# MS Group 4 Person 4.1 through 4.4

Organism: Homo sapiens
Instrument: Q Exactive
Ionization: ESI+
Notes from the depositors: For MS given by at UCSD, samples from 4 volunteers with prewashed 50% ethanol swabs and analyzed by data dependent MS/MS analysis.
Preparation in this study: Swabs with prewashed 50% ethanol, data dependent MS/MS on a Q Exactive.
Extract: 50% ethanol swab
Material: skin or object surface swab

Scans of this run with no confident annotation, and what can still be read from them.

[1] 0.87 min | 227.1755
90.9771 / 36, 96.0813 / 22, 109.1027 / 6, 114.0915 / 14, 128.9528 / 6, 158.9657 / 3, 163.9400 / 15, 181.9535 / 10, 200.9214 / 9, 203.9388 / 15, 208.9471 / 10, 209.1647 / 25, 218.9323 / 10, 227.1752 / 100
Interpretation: Tentative composition C12H23N2O2+.

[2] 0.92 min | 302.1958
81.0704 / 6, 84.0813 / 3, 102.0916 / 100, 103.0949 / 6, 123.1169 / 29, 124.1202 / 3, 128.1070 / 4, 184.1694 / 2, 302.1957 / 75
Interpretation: Tentatively CC1(C)CC(OC(=O)CCC(=O)O)CC(C)(C)N1CCO (C15H27NO5, [M+H]+).
Annotated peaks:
- m/z 302.1957 C15H28NO5+ (precursor)
- m/z 102.0916 C5H12NO+
- m/z 81.0704 C6H9+
Candidates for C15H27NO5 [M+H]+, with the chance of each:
- 0.66 CC1(C)CC(OC(=O)CCC(=O)O)CC(C)(C)N1CCO
- 0.05 CC1(C)CC(O)CC(C)(C)N1CCOC(=O)CCC(=O)O
- 0.04 CCON1C(C)(C)CC(OC(=O)CCC(=O)O)CC1(C)C
- 0.03 CC(O)N1C(C)(C)CC(OC(=O)CCC(=O)O)CC1(C)C
- 0.22 none of these

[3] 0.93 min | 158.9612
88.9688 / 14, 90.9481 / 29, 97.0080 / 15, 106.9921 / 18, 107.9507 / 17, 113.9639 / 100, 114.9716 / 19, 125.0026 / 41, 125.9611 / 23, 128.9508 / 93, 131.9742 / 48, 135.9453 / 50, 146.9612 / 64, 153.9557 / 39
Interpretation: Likely inorganic or metal-containing ion.

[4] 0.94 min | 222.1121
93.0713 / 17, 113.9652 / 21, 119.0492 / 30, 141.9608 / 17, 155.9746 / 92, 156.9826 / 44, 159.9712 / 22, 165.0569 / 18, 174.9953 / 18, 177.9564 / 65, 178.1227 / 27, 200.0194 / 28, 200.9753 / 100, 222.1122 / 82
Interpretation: Tentative composition C12H16NO3+. The call may need more than this one scan. Some main peaks are unassigned, so the spectrum may be mixed.

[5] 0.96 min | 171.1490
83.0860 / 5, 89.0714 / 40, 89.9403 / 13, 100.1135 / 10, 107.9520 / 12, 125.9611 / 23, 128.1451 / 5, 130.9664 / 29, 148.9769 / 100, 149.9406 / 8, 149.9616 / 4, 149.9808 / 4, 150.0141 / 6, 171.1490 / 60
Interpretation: Tentative composition C9H19N2O+. The call may need more than this one scan. Some main peaks are unassigned, so the spectrum may be mixed.

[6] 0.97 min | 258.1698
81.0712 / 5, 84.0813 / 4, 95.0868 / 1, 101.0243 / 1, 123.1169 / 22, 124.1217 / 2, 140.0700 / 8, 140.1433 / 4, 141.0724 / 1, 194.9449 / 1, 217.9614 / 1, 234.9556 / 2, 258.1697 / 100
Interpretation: Ion formula C13H24NO4+; adduct and structure open. A better scan would help confirm this.
Annotated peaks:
- m/z 258.1697 C13H24NO4+ (precursor)
- m/z 140.1433 C9H18N+
- m/z 140.0700 C7H10NO2+
- m/z 84.0813 C5H10N+
Candidates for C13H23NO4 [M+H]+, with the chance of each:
- 0.11 COC(=O)C1CC(C)(C)N(OC(C)=O)C(C)(C)C1
- 0.03 CCC1CCC(O)(CNC(=O)C(C)C(=O)O)CC1
- 0.86 none of these

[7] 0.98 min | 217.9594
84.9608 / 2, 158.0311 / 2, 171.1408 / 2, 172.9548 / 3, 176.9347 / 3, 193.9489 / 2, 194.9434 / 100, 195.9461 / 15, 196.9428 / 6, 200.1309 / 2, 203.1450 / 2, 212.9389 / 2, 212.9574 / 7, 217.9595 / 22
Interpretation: Likely inorganic or metal-containing ion.

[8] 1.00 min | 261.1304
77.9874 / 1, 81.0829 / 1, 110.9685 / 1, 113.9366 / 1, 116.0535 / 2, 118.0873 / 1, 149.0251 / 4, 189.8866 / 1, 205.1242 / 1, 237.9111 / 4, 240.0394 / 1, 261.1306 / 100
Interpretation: Tentative composition C10H22NaO6+. This ion alone may not settle the call.

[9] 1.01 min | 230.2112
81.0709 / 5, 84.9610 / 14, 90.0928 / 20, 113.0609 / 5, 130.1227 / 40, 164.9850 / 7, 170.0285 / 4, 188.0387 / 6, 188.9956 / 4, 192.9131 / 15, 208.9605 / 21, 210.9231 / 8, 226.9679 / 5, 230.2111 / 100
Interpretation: C13H28NO2+; most likely C13H27NO2 as [M+H]+. No structure assigned.

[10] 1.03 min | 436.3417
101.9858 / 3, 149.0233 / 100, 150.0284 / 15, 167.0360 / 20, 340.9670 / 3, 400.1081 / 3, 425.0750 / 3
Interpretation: C26H46NO4+; most likely C26H42O4 as [M+NH4]+. No structure assigned. Likely class: Benzene and substituted derivatives. A better scan would help confirm this.
Annotated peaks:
- m/z 149.0233 C8H5O3+
Candidates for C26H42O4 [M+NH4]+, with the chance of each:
- 0.10 Dinonyl phthalate, CCCCCCCCCOC(=O)c1ccccc1C(=O)OCCCCCCCCC
- 0.05 Octyl decyl phthalate, CCCCCCCCCCOC(=O)c1ccccc1C(=O)OCCCCCCCC
- 0.03 1-O-heptyl 2-O-undecyl benzene-1,2-dicarboxylate, CCCCCCCCCCCOC(=O)c1ccccc1C(=O)OCCCCCCC
- 0.03 bis(2-ethylheptyl) benzene-1,2-dicarboxylate, CCCCCC(CC)COC(=O)c1ccccc1C(=O)OCC(CC)CCCCC
- 0.79 none of these

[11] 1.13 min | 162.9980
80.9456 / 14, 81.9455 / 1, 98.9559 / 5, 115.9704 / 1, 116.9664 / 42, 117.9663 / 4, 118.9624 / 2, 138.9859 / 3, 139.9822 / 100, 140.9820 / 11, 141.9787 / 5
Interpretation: Likely inorganic or metal-containing ion.

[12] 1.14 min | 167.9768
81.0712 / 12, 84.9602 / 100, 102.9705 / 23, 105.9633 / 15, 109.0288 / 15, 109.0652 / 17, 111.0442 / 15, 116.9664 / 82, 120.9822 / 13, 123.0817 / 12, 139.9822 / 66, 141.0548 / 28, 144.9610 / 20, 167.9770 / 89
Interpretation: Likely inorganic or metal-containing ion.

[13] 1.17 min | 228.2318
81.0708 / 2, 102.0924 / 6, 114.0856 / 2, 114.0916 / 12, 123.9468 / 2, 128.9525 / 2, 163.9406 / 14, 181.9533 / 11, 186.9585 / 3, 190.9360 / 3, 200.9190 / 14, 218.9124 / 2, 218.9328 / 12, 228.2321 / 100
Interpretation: Likely inorganic or metal-containing ion.

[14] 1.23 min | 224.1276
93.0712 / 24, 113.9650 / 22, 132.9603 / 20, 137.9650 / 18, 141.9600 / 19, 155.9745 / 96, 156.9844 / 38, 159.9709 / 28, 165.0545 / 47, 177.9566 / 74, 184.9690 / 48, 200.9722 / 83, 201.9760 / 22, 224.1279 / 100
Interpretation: Tentative composition C12H18NO3+. The call may need more than this one scan. Some main peaks are unassigned, so the spectrum may be mixed.

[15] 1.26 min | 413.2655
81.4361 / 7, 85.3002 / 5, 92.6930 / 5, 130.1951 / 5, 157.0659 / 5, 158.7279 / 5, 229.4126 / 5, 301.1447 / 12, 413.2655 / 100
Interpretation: Ion formula C24H38NaO4+; adduct and structure open. A better scan would help confirm this.

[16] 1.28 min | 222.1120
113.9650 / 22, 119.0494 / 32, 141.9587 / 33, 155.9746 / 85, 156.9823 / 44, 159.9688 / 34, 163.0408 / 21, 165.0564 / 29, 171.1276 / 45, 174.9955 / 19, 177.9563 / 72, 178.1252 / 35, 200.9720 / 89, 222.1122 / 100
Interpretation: Ion formula C12H16NO3+; adduct and structure open. A better scan would help confirm this. Some main peaks are unassigned, so the spectrum may be mixed.

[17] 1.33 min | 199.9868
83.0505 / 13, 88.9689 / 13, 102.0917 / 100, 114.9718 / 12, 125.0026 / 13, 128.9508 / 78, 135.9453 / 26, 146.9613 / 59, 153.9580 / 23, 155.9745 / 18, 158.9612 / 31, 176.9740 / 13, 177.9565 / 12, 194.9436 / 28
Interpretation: Likely inorganic or metal-containing ion.

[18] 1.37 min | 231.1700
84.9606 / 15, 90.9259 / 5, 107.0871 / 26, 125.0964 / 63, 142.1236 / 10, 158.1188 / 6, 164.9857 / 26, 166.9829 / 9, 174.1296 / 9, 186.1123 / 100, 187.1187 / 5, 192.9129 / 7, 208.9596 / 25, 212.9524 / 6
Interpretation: Tentative composition C11H23N2O3+.
Annotated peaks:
- m/z 186.1123 C9H16NO3+
- m/z 158.1188 C8H16NO2+
- m/z 142.1236 C8H16NO+
- m/z 125.0964 C8H13O+

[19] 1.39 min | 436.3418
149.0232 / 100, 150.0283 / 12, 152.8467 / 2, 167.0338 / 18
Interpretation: C26H46NO4+; most likely C26H42O4 as [M+NH4]+. No structure assigned. Likely class: Benzene and substituted derivatives.
Annotated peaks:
- m/z 167.0338 C8H7O4+
- m/z 149.0232 C8H5O3+
Candidates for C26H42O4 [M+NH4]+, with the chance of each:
- 0.10 Dinonyl phthalate, CCCCCCCCCOC(=O)c1ccccc1C(=O)OCCCCCCCCC
- 0.03 dinonan-2-yl benzene-1,3-dicarboxylate, CCCCCCCC(C)OC(=O)c1cccc(C(=O)OC(C)CCCCCCC)c1
- 0.03 Di(2,6-dimethyl-4-heptyl) phthalate, CC(C)CC(CC(C)C)OC(=O)c1ccccc1C(=O)OC(CC(C)C)CC(C)C
- 0.84 none of these

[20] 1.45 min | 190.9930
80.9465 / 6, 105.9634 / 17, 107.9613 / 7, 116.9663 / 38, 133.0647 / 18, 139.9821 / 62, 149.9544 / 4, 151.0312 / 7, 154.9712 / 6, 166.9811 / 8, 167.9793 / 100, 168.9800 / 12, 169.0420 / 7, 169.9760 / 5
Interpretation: Likely inorganic or metal-containing ion.

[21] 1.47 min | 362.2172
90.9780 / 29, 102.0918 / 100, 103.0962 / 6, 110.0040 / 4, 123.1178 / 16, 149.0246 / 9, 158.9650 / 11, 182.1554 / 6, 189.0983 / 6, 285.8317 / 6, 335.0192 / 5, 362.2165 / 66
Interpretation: Small ions: 102.0918 C5H12NO+. Tentative formulas, best first: C17H32NO7+ 0.25. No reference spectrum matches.

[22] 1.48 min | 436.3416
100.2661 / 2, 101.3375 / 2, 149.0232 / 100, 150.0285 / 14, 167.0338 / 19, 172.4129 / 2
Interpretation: C26H46NO4+; most likely C26H42O4 as [M+NH4]+. No structure assigned. Likely class: Benzene and substituted derivatives.
Annotated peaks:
- m/z 167.0338 C8H7O4+
- m/z 149.0232 C8H5O3+
Candidates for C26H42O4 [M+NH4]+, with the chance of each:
- 0.10 Dinonyl phthalate, CCCCCCCCCOC(=O)c1ccccc1C(=O)OCCCCCCCCC
- 0.03 dinonan-2-yl benzene-1,3-dicarboxylate, CCCCCCCC(C)OC(=O)c1cccc(C(=O)OC(C)CCCCCCC)c1
- 0.03 Di(2,6-dimethyl-4-heptyl) phthalate, CC(C)CC(CC(C)C)OC(=O)c1ccccc1C(=O)OC(CC(C)C)CC(C)C
- 0.84 none of these

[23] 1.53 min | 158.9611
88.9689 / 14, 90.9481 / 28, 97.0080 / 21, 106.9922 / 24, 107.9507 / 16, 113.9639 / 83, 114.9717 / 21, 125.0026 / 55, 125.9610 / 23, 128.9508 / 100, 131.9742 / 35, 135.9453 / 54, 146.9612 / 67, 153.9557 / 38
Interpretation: Likely inorganic or metal-containing ion.

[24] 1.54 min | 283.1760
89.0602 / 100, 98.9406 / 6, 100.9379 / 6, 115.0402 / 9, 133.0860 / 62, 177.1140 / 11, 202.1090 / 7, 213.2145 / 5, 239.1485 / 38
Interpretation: [M+H]+ of C12H26O7, probably Hexaethylene glycol, OCCOCCOCCOCCOCCOCCO. Likely class: Organooxygen compounds.
Annotated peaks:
- m/z 239.1485 C10H23O6+
- m/z 133.0860 C6H13O3+ (piece *CCOCCOCCO)
- m/z 115.0402 C5H7O3+
- m/z 89.0602 C4H9O2+ (piece *CCOCCO)
Candidates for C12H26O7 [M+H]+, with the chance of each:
- 0.89 Hexaethylene glycol, OCCOCCOCCOCCOCCOCCO
- 0.11 none of these

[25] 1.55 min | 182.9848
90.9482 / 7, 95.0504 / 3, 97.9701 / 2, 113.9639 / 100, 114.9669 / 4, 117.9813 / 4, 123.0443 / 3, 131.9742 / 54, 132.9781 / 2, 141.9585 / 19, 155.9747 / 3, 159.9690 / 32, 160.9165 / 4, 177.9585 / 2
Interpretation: Likely inorganic or metal-containing ion.

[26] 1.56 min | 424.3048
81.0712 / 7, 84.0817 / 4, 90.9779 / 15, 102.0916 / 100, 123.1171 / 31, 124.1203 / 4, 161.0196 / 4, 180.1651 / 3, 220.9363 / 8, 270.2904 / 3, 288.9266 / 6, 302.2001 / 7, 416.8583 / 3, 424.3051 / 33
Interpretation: Tentative composition C24H42NO5+. This ion alone may not settle the call.
Annotated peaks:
- m/z 424.3051 C24H42NO5+ (precursor)
- m/z 102.0916 C5H12NO+

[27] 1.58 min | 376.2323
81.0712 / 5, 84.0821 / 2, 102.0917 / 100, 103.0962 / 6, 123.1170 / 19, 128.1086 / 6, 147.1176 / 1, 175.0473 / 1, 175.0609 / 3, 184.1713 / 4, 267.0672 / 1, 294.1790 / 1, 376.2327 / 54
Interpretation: Small ions: 102.0917 C5H12NO+. Tentative formulas, best first: C18H34NO7+ 0.57. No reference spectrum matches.

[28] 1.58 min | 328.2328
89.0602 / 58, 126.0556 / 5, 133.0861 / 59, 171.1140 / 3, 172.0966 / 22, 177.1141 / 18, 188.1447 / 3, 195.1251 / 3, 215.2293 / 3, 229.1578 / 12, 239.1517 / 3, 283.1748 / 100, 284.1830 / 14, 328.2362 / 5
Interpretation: Tentative composition C14H34NO7+. Likely class: Organooxygen compounds.
Annotated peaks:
- m/z 328.2362 C14H34NO7+ (precursor)
- m/z 283.1748 C12H27O7+
- m/z 172.0966 C8H14NO3+
- m/z 133.0861 C6H13O3+
- m/z 89.0602 C4H9O2+

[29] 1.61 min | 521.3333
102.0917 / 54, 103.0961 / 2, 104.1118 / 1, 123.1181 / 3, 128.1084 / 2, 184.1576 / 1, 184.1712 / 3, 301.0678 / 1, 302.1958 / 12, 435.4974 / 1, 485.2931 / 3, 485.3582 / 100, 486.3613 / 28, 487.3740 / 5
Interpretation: Losses from the precursor: HCl to 485.3582. Small ions: 102.0917 C5H12NO+. No formula scored well. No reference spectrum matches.
